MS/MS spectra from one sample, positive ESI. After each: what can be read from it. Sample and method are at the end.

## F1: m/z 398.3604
55.0523;22
67.0527;22
69.0715;31
76.9943;17
87.0433;702 C4H7O2+
88.0451;24
88.0762;99 C4H10NO+
102.0931;22
142.1026;15
148.1040;21
209.0187;133
210.0230;28
256.2638;14
297.2928;26
312.3233;35 C20H42NO+ loss of C4H6O2
313.3315;16
317.2426;17
320.3481;21
338.3423;263 C22H44NO+ loss of C2H4O2
339.3410;123
392.9503;18
398.3606;1000 precursor
Annotation: The ion is C24H48NO3+. Class: Fatty Acyls. This scan alone may not settle the call. Confidence 0.93. It comes off at 2.8 min.
Possible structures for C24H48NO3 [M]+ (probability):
  CCCCCCCCC=CCCCCCCCC(=O)OCC[N+](C)(C)CCO, p=0.37
  not listed, p=0.63

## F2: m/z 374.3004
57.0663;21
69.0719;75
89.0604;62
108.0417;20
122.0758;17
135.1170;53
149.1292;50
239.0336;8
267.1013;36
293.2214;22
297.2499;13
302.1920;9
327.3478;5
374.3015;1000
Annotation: Low-mass fragments fit 135.1170 C10H15+, 89.0604 C4H9O2+. Possible markers: 89.0604 (polyethylene glycol unit). No formula scored well. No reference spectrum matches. It comes off at 2.9 min.

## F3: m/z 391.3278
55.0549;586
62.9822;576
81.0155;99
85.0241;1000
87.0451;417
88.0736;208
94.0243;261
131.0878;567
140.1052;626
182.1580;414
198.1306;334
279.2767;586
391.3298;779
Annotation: Low-mass fragments fit 87.0451 C4H7O2+, 55.0549 C4H7+. No formula scored well. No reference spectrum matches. It comes off at 2.8 min.

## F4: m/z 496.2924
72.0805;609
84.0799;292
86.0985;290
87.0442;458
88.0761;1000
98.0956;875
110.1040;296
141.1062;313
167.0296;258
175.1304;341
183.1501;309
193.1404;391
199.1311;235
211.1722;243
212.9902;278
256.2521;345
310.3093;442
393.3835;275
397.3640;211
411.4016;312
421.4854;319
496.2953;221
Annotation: Tentative composition C28H44NNaO3P+. This ion alone may not settle the call. It comes off at 3.0 min.

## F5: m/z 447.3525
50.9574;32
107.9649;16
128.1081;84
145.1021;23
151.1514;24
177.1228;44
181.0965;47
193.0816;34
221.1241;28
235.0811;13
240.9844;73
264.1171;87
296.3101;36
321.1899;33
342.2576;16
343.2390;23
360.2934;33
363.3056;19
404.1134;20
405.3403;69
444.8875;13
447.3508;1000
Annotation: Neutral losses: C2H2O to 405.3403. Low-mass fragments fit 128.1081 C7H14NO+. No formula scored well. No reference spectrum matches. It comes off at 2.8 min.

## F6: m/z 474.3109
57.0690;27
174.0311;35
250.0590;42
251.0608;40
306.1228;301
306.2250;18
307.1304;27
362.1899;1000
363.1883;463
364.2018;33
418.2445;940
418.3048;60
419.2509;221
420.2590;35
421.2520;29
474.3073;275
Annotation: Tentative composition C28H45NO3P+. Some main peaks are unassigned, so the spectrum may be mixed. It comes off at 2.9 min.

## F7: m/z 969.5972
57.0320;78 C3H5O+
396.1526;16
485.1929;26
493.0807;28
495.7358;58
496.2914;1000
496.5186;22
496.9502;34
497.2976;115
497.8524;38
498.2955;153
499.3119;38
584.0207;32
587.3861;17
766.3763;78
815.3323;25
902.3660;38
914.3348;13
936.3917;23
951.5527;27
Annotation: C56H88N2NaO6P2+; most likely C28H44NO3P as [2M+Na]+. No structure assigned. This ion alone may not settle the call. Confidence 0.70. It comes off at 3.0 min.

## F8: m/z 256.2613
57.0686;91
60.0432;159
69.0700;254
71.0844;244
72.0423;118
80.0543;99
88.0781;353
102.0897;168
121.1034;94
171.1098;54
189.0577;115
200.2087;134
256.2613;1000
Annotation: C16H34NO+; most likely C16H33NO as [M+H]+. No structure assigned. It comes off at 3.0 min.

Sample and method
Species: Antarctic bacteria
Instrument: Agilent QTOF
Sample: medium: YES; treatment: untreated control
Dataset: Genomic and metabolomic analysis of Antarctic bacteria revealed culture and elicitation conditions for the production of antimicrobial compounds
